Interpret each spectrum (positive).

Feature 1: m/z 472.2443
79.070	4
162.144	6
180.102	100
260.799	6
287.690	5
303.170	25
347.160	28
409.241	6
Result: Candidate ion formulas, none certain: C25H34N3O6+ 0.30. Elutes at 226 s.

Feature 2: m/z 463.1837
126.022	15
159.117	4	C12H15+
185.133	3	C14H17+
208.063	3	C13H8N2O+•
209.133	4	C16H17+
227.143	3	C16H19O+
319.243	5
337.252	7
338.257	4
463.184	100	C24H28N2NaO6+ precursor
Result: Tentatively Diferuloyl putrescine, COc1cc(C=CC(=O)NCCCCNC(=O)C=Cc2ccc(O)c(OC)c2)ccc1O or a related isomer (C24H28N2O6, [M+Na]+). Another ion of the same compound would help confirm this. Estimated probability 0.61. Elutes at 227 s.

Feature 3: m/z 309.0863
206.084	6
263.081	100	C16H11N2O2+ loss of CH2O2
264.085	6
281.092	46	C16H13N2O3+ loss of CO
309.086	85	C17H13N2O4+ precursor
Result: [M+H]+ of C17H12N2O4, probably Flazin, O=C(O)c1cc2c([nH]c3ccccc32)c(-c2ccc(CO)o2)n1. Estimated probability 0.75. Elutes at 228 s.
Chance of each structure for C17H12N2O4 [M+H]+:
Flazin, O=C(O)c1cc2c([nH]c3ccccc32)c(-c2ccc(CO)o2)n1 (75%)
not listed (25%)

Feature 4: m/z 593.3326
126.092	2
164.071	2
271.144	4
285.159	8	C17H21N2O2+
343.165	44	C19H23N2O4+
344.173	100	C19H24N2O4+•
345.176	7
468.249	9	C26H34N3O5+
469.256	5
593.333	11	C33H45N4O6+ precursor
Result: Likely formula C33H44N4O6 ([M+H]+, ion C33H45N4O6+). Likely class: Tetrapyrroles and derivatives. Estimated probability 0.74. Elutes at 229 s.
Chance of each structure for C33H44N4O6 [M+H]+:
CCC1=C(C)C(Cc2[nH]c(C=C3N=C(CC4NC(=O)C(C)C4CC)C(C)=C3CCC(=O)O)c(CCC(=O)O)c2C)NC1=O (in silico) (16%)
not listed (84%)

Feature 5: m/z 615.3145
148.073	28	C7H11NNaO+
190.083	33
202.084	100	C10H13NNaO2+
313.151	29	C13H21N4O5+
315.167	9	C13H23N4O5+
325.152	27	C17H22N2NaO3+
365.147	22
366.151	36	C14H23N4NaO6+•
490.233	23
615.312	36	C33H44N4NaO6+ precursor
Result: Tentatively Urobilinogen, CCC1=C(C)C(Cc2[nH]c(Cc3[nH]c(CC4NC(=O)C(C)=C4CC)c(C)c3CCC(=O)O)c(CCC(=O)O)c2C)NC1=O (C33H44N4O6, [M+Na]+). Estimated probability 0.69. Elutes at 230 s.
Chance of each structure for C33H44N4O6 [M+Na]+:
Urobilinogen, CCC1=C(C)C(Cc2[nH]c(Cc3[nH]c(CC4NC(=O)C(C)=C4CC)c(C)c3CCC(=O)O)c(CCC(=O)O)c2C)NC1=O (69%)
CCC1=C(C)C(Cc2[nH]c(Cc3[nH]c(CC4NC(=O)C(CC)=C4C)c(C)c3CCC(=O)O)c(CCC(=O)O)c2C)NC1=O (8%)
not listed (23%)

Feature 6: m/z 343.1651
91.914	2
136.076	23	C8H10NO+
164.071	31	C9H10NO2+
180.102	8	C10H14NO2+
211.123	9	C14H15N2+
225.139	8	C15H17N2+
283.145	6	C17H19N2O2+ loss of C2H4O2
285.159	3	C17H21N2O2+ loss of C2H2O2
307.095	2
343.166	100	C19H23N2O4+ precursor
Result: Tentative composition C19H23N2O4+. This scan alone may not settle the call. Estimated probability 0.78. Elutes at 230 s.

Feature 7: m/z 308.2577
81.070	16	C6H9+
82.065	34	C5H8N+
83.086	11	C6H11+
94.065	12	C6H8N+
97.101	7	C7H13+
110.060	7	C6H8NO+
263.081	35
281.091	18
290.249	10	C19H32NO+ loss of H2O
308.258	100	C19H34NO2+ precursor
Result: The ion is C19H34NO2+. This scan alone may not settle the call. Estimated probability 0.92. Elutes at 232 s.
Chance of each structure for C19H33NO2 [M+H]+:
CCC=C(C)C(O)CC(C)C=C1CN2CCCC2C(C)(O)C1 (13%)
3-methyl-4-tridecyl-1H-pyrrole-2-carboxylic acid, CCCCCCCCCCCCCc1c[nH]c(C(=O)O)c1C (7%)
COC(C(C)C(C)C(O)C1=CCC(C)C=C1)C1CCCN1C (6%)
not listed (74%)

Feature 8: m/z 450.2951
50.969	5
51.894	4
74.890	5
83.061	8	C4H7N2+
95.061	8	C5H7N2+
110.071	77	C5H8N3+
156.077	29	C6H10N3O2+
156.862	6
404.292	13	C23H38N3O3+ loss of CH2O2
450.295	100	C24H40N3O5+ precursor
Result: Likely formula C24H39N3O5 ([M+H]+, ion C24H40N3O5+). Estimated probability 0.75. Elutes at 233 s.

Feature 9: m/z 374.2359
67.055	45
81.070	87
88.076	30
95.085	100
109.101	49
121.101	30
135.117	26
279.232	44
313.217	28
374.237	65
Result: Candidate ion formulas, none certain: C19H36NO4S+ 0.81. The first would be C19H35NO4S as [M+H]+. Assuming C19H36NO4S+: main product ions: 279.232 C18H31O2+, 135.117 C10H15+, 121.101 C9H13+, 109.101 C8H13+, 95.085 C7H11+, 88.076 C4H10NO+, 81.070 C6H9+, 67.055 C5H7+. Elutes at 237 s.

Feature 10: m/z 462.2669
126.022	100	C2H8NO3S+
159.117	23	C12H15+
208.064	19	C7H14NO4S+
209.133	33	C16H17+
213.163	10
227.143	25	C16H19O+
227.179	17	C17H23+
319.243	42	C24H31+
337.252	61	C24H33O+
462.269	56	C26H40NO4S+ precursor
Result: Tentative composition C26H40NO4S+. Estimated probability 0.64. Elutes at 239 s.

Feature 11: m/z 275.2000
95.086	6	C7H11+
97.065	8	C6H9O+
133.101	10	C10H13+
137.060	68	C8H9O2+
145.102	7	C11H13+
147.044	68	C9H7O2+
147.117	10	C11H15+
165.055	100
229.159	8	C16H21O+ loss of C2H6O
275.200	42	C18H27O2+ precursor
Result: The ion is C18H27O2+. Estimated probability 0.99. Elutes at 239 s.

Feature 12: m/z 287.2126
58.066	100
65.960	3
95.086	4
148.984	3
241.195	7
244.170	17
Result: Candidate ion formulas, none certain: C18H27N2O+ 0.40. Small ions: 58.066 C3H8N+. Elutes at 245 s.

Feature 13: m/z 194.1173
58.066	22	C3H8N+
71.952	2
107.049	2
135.044	66	C8H7O2+ loss of C3H9N
194.118	100	C11H16NO2+ precursor
Result: Tentatively (4-carboxyphenyl)methyl-trimethylazanium, C[N+](C)(C)Cc1ccc(C(=O)O)cc1 (C11H16NO2, [M]+). Estimated probability 0.58. Elutes at 246 s.
Chance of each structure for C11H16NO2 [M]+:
(4-carboxyphenyl)methyl-trimethylazanium, C[N+](C)(C)Cc1ccc(C(=O)O)cc1 (58%)
(3-carboxyphenyl)methyl-trimethylazanium, C[N+](C)(C)Cc1cccc(C(=O)O)c1 (6%)
not listed (36%)

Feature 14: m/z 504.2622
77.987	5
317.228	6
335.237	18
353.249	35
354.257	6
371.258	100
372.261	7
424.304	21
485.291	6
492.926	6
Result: The ion is C24H42NO8S+. This scan alone may not settle the call. Elutes at 251 s.

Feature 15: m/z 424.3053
159.117	4
185.132	3
211.149	3
229.159	3
335.237	14	C24H31O+ loss of H11NO4
353.248	37	C24H33O2+ loss of H9NO3
354.252	3
371.258	100	C24H35O3+ loss of 2 H2O + NH3
372.262	10
424.306	6	C24H42NO5+ precursor
Result: [M+NH4]+ of C24H38O5; probably 3-Dehydrocholic acid, CC(CCC(=O)O)C1CCC2C3C(O)CC4CC(=O)CCC4(C)C3CC(O)C12C or a near isomer. Likely class: Steroids and steroid derivatives. Estimated probability 0.88. Elutes at 251 s.
Chance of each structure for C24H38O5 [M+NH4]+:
3-Dehydrocholic acid, CC(CCC(=O)O)C1CCC2C3C(O)CC4CC(=O)CCC4(C)C3CC(O)C12C (39%)
not listed (61%)

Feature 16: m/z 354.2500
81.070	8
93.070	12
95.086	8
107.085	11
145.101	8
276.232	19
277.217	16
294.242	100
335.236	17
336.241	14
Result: Tentative composition C24H33O2+. The selected precursor is its M+1 isotope peak. Elutes at 252 s.

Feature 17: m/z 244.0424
123.044	5	C7H7O2+
133.065	6
170.060	6	C11H8NO+ loss of C2H2OS
201.023	2
202.032	17	C11H8NOS+ loss of C2H2O
216.048	100	C12H10NOS+ loss of CO
217.051	5
244.043	85	C13H10NO2S+ precursor
Result: Tentative composition C13H10NO2S+. Estimated probability 0.78. Elutes at 253 s.

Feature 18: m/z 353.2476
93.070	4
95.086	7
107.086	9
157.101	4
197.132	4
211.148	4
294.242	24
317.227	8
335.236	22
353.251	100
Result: Precursor loses 2 H2O to 317.227. Small ions: 157.101 C12H13+, 107.086 C8H11+, 95.086 C7H11+, 93.070 C7H9+. Elutes at 253 s.

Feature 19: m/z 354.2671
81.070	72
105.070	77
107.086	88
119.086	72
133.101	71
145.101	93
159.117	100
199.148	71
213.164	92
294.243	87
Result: Small ions: 145.101 C11H13+, 133.101 C10H13+, 119.086 C9H11+, 107.086 C8H11+, 105.070 C8H9+, 81.070 C6H9+. Elutes at 254 s.

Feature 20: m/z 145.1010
91.054	5	C7H7+ loss of C4H6
97.008	3
105.070	13	C8H9+ loss of C3H4
117.070	16	C9H9+ loss of C2H4
121.966	2
122.019	24
129.071	3	C10H9+ loss of CH4
130.078	10	C10H10+•
143.086	3
145.101	100	C11H13+ precursor
Result: The ion is C11H13+. Estimated probability 1.00. Elutes at 255 s.
Chance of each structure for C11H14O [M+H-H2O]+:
4-methyl-1,2,3,4-tetrahydronaphthalen-1-ol, CC1CCC(O)c2ccccc21 (4%)
1-methyl-3,4-dihydro-2H-naphthalen-1-ol, CC1(O)CCCc2ccccc21 (4%)
2,2-dimethyl-1,3-dihydroinden-1-ol, CC1(C)Cc2ccccc2C1O (3%)
not listed (89%)

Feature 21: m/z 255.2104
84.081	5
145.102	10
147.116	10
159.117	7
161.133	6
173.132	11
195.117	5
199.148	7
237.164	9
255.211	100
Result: Precursor loses C4H8 to 199.148. Small ions: 173.132 C13H17+, 161.133 C12H17+, 159.117 C12H15+, 147.116 C11H15+, 145.102 C11H13+. Elutes at 256 s.

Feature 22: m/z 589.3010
333.183	20	C21H23N3O+•
346.191	58	C22H24N3O+
348.207	45	C22H26N3O+
392.199	9
405.204	14	C24H27N3O3+•
406.213	22	C24H28N3O3+
421.236	20
464.218	100	C26H30N3O5+
465.226	43
589.303	17	C33H41N4O6+ precursor
Result: Likely formula C33H40N4O6 ([M+H]+, ion C33H41N4O6+). Estimated probability 0.83. Elutes at 259 s.
Chance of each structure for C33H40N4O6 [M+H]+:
CC=C1C(=CC2=NC(=Cc3[nH]c(CC4NC(=O)C(CC)=C4C)c(C)c3CCC(=O)O)C(CCC(=O)O)=C2C)NC(=O)C1C (in silico) (10%)
not listed (90%)

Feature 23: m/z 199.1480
74.097	37
82.096	4
91.914	6
100.076	7
143.086	20	C11H11+ loss of C4H8
157.102	33	C12H13+ loss of C3H6
171.117	5	C13H15+ loss of C2H4
199.148	100	C15H19+ precursor
Result: The ion is C15H19+. Estimated probability 1.00. Elutes at 260 s.

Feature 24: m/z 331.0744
228.048	100	C13H10NOS+
228.070	3
256.044	2
260.040	2
274.053	19	C14H12NO3S+ loss of C2H3NO
Result: Likely formula C16H14N2O4S ([M+H]+, ion C16H15N2O4S+). Estimated probability 0.75. Elutes at 261 s.

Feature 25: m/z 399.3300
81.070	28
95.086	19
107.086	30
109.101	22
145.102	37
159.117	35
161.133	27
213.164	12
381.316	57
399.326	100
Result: Small ions: 161.133 C12H17+, 159.117 C12H15+, 145.102 C11H13+, 109.101 C8H13+, 107.086 C8H11+, 95.086 C7H11+, 81.070 C6H9+. Elutes at 263 s.

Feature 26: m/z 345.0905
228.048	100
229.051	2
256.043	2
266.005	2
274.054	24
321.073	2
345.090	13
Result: Candidate ion formulas, none certain: C17H17N2O4S+ 0.56; C11H18N2NaO9+ 0.12. The first would be C17H16N2O4S as [M+H]+. Assuming C17H17N2O4S+: main product ions: 274.054 C14H12NO3S+, 228.048 C13H10NOS+. Elutes at 265 s.

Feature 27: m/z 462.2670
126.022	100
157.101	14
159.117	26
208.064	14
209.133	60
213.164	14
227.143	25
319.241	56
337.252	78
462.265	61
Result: Candidate ion formulas, none certain: C26H40NO4S+ 0.87. The first would be C26H39NO4S as [M+H]+. Assuming C26H40NO4S+: main product ions: 337.252 C24H33O+, 319.241 C24H31+, 227.143 C16H19O+, 213.164 C16H21+, 209.133 C16H17+, 208.064 C7H14NO4S+, 159.117 C12H15+, 157.101 C12H13+, 126.022 C2H8NO3S+. Elutes at 269 s.

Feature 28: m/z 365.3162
67.055	5	C5H7+
70.066	20	C4H8N+
72.081	63	C4H10N+
81.070	13	C6H9+
93.070	5	C7H9+
95.086	11	C7H11+
109.101	5	C8H13+
348.290	76	C22H38NO2+ loss of NH3
349.293	4
365.317	100	C22H41N2O2+ precursor
Result: A weak lead: FA 18:3;O amide of putrescine, C22H40N2O2, [M+H]+. Estimated probability 0.83. Elutes at 277 s.

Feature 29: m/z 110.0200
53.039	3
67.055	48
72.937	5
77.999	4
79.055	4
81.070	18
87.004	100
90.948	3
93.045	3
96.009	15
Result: No confident match or formula. Elutes at 279 s.

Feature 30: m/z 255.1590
57.070	7	C4H9+
109.101	14	C8H13+
137.096	5	C9H13O+
139.075	14	C8H11O2+
151.111	4	C10H15O+
151.148	17	C11H19+
167.143	7	C11H19O+ loss of C3H4O3
195.138	100	C12H19O2+ loss of C2H4O2
214.886	4
255.157	6	C14H23O4+ precursor
Result: Likely formula C14H22O4 ([M+H]+, ion C14H23O4+). Estimated probability 0.87. Elutes at 288 s.

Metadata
Organism or sample type: Mus musculus
Acquired on: Q Exactive
Social defeat: SD
Latitude and longitude as deposited: 40.10 N, 107.25 W
Method: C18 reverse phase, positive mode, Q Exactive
Strain: C57BL/6N
Treatment: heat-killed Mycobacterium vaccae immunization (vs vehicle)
Time: day -1
Setting: chronic disruption of rhythms
Material: feces
Title: ONR Primary - Stool
MassIVE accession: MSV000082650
